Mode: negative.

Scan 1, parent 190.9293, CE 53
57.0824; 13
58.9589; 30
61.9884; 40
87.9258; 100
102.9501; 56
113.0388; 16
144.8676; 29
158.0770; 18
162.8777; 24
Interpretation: Reads as inorganic or metal-containing ion. Confidence 0.80. Elutes at 21.7 min.

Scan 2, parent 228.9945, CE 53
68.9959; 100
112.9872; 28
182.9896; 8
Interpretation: Best ion formula, uncertain: C4H3F6O4-. Confidence 0.84. Elutes at 21.8 min.
Peak formulas, by exact mass: m/z 182.9896 C3HF6O2- loss of CH2O2 | m/z 68.9959 CF3- loss of C3H3F3O4

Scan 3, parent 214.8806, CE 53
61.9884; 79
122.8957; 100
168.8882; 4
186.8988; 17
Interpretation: Reads as inorganic or metal-containing ion. Confidence 0.80. Elutes at 21.8 min.

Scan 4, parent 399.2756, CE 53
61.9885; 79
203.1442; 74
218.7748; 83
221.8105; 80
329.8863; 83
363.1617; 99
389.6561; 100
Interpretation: Best ion formula, uncertain: C22H39O6-. Some main peaks are unassigned, so the spectrum may be mixed. Elutes at 22.0 min.

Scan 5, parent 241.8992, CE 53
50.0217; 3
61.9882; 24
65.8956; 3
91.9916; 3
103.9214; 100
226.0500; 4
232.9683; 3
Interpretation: Reads as inorganic or metal-containing ion. This scan alone may not settle the call. Confidence 0.78. Elutes at 21.8 min.

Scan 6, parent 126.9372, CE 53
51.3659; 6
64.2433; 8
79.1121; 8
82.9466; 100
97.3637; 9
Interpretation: Reads as inorganic or metal-containing ion. This scan alone may not settle the call. Confidence 0.78. Elutes at 22.0 min.

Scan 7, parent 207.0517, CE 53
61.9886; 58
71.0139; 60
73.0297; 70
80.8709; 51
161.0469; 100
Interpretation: Best ion formula, uncertain: C8H15O2S2-. Confidence 0.52. Elutes at 21.9 min.
Peak formulas, by exact mass: m/z 161.0469 C7H13S2- loss of CH2O2 | m/z 73.0297 C3H5O2- loss of C5H10S2 | m/z 71.0139 C3H3O2- loss of C5H12S2

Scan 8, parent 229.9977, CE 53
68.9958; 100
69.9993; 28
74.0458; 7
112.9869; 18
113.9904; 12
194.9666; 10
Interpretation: Best ion formula, uncertain: C4H3F6O4-. What was isolated is the M+1 isotope of that ion. Confidence 0.79. Elutes at 22.0 min.

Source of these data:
Species: Mus musculus
Mass spectrometer: Thermo Q Exactive Orbitrap
Time: 4 h after injection
Material: duodenum intestinal content
Treatment: vehicle (saline)
Sample metadata: sample source: Intestinal content; treatment group: Vehicle; chromatography: HILIC; Merck SeQuant ZIC-HILIC (150 x 2.1 mm, 5 µm)
Study: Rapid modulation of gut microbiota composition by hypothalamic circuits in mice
